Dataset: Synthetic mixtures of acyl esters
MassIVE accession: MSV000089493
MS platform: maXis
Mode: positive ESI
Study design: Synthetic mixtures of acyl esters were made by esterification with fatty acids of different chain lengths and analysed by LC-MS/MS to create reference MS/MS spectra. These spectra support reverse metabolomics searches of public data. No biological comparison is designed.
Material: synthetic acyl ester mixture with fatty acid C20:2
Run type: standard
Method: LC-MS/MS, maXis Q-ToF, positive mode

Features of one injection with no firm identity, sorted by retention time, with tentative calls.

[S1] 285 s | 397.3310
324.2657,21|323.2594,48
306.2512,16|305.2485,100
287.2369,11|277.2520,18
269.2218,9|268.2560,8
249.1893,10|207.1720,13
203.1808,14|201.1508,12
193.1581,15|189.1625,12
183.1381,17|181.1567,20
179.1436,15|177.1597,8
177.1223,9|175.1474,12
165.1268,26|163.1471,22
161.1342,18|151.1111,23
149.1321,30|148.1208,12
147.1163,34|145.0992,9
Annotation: Ion C24H45O4+, likely [M+H]+ of C24H44O4; structure open.

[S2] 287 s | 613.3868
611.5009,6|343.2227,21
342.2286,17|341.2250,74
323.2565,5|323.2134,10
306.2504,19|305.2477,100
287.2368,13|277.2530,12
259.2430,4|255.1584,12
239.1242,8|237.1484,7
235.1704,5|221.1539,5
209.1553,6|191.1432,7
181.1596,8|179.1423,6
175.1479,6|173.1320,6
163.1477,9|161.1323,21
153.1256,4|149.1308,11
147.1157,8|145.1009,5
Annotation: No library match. Formula: undetermined. Low-mass fragments fit 173.1320 C13H17+.

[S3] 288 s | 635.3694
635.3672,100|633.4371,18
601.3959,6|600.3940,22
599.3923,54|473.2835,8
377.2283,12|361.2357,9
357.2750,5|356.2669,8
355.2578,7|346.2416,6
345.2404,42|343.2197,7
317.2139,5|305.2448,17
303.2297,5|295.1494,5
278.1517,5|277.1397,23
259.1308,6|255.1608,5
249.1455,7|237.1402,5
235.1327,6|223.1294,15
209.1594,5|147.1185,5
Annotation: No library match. Formula: undetermined. Neutral losses: HCl to 599.3923.

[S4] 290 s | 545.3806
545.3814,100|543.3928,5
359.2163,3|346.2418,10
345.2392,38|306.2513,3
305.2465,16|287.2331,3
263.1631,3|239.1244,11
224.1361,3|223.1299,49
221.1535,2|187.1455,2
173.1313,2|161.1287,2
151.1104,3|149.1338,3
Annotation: Ion C31H54NaO6+, likely [M+Na]+ of C31H54O6; structure open. (p = 0.71).
Peak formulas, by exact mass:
- 545.3814 = C31H54NaO6+ precursor
- 345.2392 = C20H34NaO3+
- 287.2331 = C18H32NaO+
- 263.1631 = C16H23O3+
- 239.1244 = C11H20NaO4+
- 223.1299 = C11H20NaO3+
- 221.1535 = C14H21O2+
- 173.1313 = C13H17+

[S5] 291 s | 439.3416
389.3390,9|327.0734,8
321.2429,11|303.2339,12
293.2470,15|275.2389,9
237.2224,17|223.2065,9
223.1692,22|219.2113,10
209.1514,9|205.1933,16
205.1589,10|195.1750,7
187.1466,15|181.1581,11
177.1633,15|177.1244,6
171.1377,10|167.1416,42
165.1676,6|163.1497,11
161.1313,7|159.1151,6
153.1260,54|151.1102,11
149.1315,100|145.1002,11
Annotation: Ion C26H47O5+, likely [M+H]+ of C26H46O5; structure open. (p = 0.71).
Peak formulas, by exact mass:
- 321.2429 = C20H33O3+ (loss of C6H14O2)
- 293.2470 = C19H33O2+ (loss of C7H14O3)
- 223.1692 = C14H23O2+
- 219.2113 = C16H27+
- 205.1589 = C14H21O+
- 181.1581 = C12H21O+
- 177.1633 = C13H21+
- 171.1377 = C10H19O2+
- 145.1002 = C11H13+

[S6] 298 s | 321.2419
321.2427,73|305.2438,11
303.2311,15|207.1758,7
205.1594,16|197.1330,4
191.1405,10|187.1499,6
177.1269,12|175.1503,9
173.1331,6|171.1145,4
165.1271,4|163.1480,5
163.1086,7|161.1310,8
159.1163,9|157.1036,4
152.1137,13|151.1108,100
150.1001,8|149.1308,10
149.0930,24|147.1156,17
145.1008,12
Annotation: Ion C20H33O3+, likely [M+H]+ of C20H32O3; structure open. Likely class: Prenol lipids. (p = 0.90).
Peak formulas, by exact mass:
- 321.2427 = C20H33O3+ precursor
- 303.2311 = C20H31O2+ (loss of H2O)
- 177.1269 = C12H17O+ (loss of C8H16O2)
- 173.1331 = C13H17+ (loss of C7H16O3)
- 165.1271 = C11H17O+ (loss of C9H16O2)
- 159.1163 = C12H15+ (loss of C8H18O3)
- 151.1108 = C10H15O+ (loss of C10H18O2)
- 147.1156 = C11H15+ (loss of C9H18O3)
- 145.1008 = C11H13+ (loss of C9H20O3)

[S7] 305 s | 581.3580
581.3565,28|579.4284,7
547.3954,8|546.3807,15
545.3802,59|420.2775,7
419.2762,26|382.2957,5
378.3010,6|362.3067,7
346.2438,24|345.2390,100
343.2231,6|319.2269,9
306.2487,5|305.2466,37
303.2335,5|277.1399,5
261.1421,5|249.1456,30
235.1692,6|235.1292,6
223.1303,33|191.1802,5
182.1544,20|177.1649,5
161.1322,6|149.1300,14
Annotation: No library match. Formula: undetermined. Neutral losses: HCl to 545.3802.

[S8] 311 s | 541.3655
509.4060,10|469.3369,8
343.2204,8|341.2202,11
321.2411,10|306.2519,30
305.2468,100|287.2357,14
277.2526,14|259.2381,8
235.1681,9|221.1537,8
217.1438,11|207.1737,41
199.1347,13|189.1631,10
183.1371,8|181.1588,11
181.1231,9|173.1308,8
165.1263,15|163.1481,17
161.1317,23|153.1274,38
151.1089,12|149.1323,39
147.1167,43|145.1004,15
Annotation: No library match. Tentative formulas, best first: C32H49N2O5+, score 0.10. Low-mass fragments fit 153.1274 C10H17O+, 147.1167 C11H15+, 145.1004 C11H13+.

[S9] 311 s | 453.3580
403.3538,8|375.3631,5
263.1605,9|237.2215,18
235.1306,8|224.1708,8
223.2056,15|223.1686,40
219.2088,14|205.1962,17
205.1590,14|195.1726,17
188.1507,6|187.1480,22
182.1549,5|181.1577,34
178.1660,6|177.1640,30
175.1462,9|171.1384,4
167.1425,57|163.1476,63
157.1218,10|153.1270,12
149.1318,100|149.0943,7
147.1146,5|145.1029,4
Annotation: Ion C27H49O5+, likely [M+H]+ of C27H48O5; structure open. (p = 0.71).
Peak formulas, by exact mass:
- 375.3631 = C26H47O+ (loss of CH2O4)
- 237.2215 = C16H29O+
- 223.2056 = C15H27O+
- 223.1686 = C14H23O2+
- 205.1590 = C14H21O+
- 187.1480 = C14H19+
- 181.1577 = C12H21O+
- 177.1640 = C13H21+
- 171.1384 = C10H19O2+
- 167.1425 = C11H19O+
- 157.1218 = C9H17O2+
- 153.1270 = C10H17O+

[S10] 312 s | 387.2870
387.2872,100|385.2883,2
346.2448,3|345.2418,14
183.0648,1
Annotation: Composition C23H40NaO3+; not identified further. Another ion of the same compound would help confirm this.

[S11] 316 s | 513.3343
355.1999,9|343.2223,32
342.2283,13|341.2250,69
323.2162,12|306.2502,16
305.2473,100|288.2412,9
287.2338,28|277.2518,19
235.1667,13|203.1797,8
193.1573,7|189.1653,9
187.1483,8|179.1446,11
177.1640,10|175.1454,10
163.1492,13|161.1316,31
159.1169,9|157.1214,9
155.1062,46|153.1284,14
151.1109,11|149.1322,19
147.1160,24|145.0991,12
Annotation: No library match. Formula: undetermined. Low-mass fragments fit 159.1169 C12H15+, 155.1062 C9H15O2+, 147.1160 C11H15+.

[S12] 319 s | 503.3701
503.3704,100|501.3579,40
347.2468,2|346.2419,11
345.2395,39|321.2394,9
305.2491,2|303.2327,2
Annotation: Composition C29H52NaO5+; not identified further. Another ion of the same compound would help confirm this.

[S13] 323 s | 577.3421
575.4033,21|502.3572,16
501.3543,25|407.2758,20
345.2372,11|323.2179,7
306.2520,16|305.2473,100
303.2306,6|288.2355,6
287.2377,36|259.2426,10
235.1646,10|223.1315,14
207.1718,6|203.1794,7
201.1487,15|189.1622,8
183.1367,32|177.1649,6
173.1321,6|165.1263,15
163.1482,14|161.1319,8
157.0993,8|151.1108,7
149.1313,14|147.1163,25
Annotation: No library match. Formula: undetermined. Low-mass fragments fit 173.1321 C13H17+, 147.1163 C11H15+.

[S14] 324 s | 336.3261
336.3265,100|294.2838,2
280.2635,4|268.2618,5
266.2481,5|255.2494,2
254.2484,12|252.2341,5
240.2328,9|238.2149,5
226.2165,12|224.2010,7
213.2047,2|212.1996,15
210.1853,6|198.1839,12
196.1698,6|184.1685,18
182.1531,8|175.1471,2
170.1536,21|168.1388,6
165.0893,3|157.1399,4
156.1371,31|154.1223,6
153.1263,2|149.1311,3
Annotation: Tentatively the lipid FA 20:2 amide of dimethylamine (C22H41NO, [M+H]+). (p = 0.71).
Peak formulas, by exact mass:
- 336.3265 = C22H42NO+ precursor
- 280.2635 = C18H34NO+ (loss of C4H8)
- 268.2618 = C17H34NO+ (loss of C5H8)
- 266.2481 = C17H32NO+ (loss of C5H10)
- 254.2484 = C16H32NO+ (loss of C6H10)
- 240.2328 = C15H30NO+ (loss of C7H12)
- 226.2165 = C14H28NO+ (loss of C8H14)
- 224.2010 = C14H26NO+ (loss of C8H16)
- 212.1996 = C13H26NO+ (loss of C9H16)
- 210.1853 = C13H24NO+ (loss of C9H18)
- 198.1839 = C12H24NO+ (loss of C10H18)
- 196.1698 = C12H22NO+ (loss of C10H20)
- 184.1685 = C11H22NO+ (loss of C11H20)
- 182.1531 = C11H20NO+ (loss of C11H22)
- 175.1471 = C13H19+ (loss of C9H23NO)
- 170.1536 = C10H20NO+ (loss of C12H22)
- 168.1388 = C10H18NO+ (loss of C12H24)
- 156.1371 = C9H18NO+ (loss of C13H24)
- 154.1223 = C9H16NO+ (loss of C13H26)
- 153.1263 = C10H17O+ (loss of C12H25N)

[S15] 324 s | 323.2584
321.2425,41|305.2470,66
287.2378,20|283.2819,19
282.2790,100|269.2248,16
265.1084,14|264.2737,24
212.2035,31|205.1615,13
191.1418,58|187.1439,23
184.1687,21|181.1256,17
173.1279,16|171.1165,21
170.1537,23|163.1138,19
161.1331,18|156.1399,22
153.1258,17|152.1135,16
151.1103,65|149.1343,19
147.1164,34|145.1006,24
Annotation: Ion C20H35O3+, likely [M+H]+ of C20H34O3; structure open.

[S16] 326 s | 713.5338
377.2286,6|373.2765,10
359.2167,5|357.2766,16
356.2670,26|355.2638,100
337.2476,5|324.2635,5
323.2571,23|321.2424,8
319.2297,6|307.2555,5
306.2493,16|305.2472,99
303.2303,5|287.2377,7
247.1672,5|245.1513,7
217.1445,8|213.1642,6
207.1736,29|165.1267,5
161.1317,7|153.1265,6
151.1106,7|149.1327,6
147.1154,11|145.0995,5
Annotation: Tentative composition C44H73O7+. (p = 0.62).
Peak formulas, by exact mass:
- 357.2766 = C24H37O2+
- 355.2638 = C24H35O2+
- 323.2571 = C20H35O3+
- 321.2424 = C20H33O3+
- 303.2303 = C20H31O2+
- 287.2377 = C20H31O+
- 213.1642 = C16H21+
- 207.1736 = C14H23O+
- 165.1267 = C11H17O+
- 153.1265 = C10H17O+
- 151.1106 = C10H15O+

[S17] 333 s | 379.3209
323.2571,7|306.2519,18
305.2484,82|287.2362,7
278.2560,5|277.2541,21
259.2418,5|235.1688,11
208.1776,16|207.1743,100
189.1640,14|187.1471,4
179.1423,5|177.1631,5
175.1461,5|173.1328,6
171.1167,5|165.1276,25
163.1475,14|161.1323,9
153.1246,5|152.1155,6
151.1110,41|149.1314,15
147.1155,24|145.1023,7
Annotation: Ion C24H43O3+, likely [M+H]+ of C24H42O3; structure open. (p = 0.86).
Peak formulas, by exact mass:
- 323.2571 = C20H35O3+ (loss of C4H8)
- 259.2418 = C19H31+ (loss of C5H12O3)
- 235.1688 = C15H23O2+ (loss of C9H20O)
- 207.1743 = C14H23O+ (loss of C10H20O2)
- 189.1640 = C14H21+ (loss of C10H22O3)
- 187.1471 = C14H19+ (loss of C10H24O3)
- 179.1423 = C12H19O+
- 177.1631 = C13H21+
- 173.1328 = C13H17+
- 171.1167 = C13H15+
- 165.1276 = C11H17O+
- 151.1110 = C10H15O+

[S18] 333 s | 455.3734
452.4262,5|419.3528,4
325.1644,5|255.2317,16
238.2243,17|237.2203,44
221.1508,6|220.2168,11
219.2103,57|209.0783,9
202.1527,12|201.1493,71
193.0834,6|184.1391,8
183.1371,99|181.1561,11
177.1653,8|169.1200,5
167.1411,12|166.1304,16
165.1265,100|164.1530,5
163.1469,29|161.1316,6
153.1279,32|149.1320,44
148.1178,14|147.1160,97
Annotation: Ion C27H51O5+, likely [M+H]+ of C27H50O5; structure open. Likely class: Fatty Acyls. (p = 0.77).
Peak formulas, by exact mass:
- 419.3528 = C27H47O3+ (loss of 2 H2O)
- 255.2317 = C16H31O2+
- 237.2203 = C16H29O+
- 219.2103 = C16H27+
- 183.1371 = C11H19O2+
- 165.1265 = C11H17O+
- 153.1279 = C10H17O+
- 147.1160 = C11H15+

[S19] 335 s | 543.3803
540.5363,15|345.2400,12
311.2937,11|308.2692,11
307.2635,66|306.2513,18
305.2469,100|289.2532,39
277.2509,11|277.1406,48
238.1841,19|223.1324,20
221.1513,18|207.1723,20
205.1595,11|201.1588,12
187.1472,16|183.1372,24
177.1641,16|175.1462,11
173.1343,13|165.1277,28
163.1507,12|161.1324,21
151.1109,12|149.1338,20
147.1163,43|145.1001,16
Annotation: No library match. Formula: undetermined. Low-mass fragments fit 165.1277 C11H17O+, 147.1163 C11H15+.
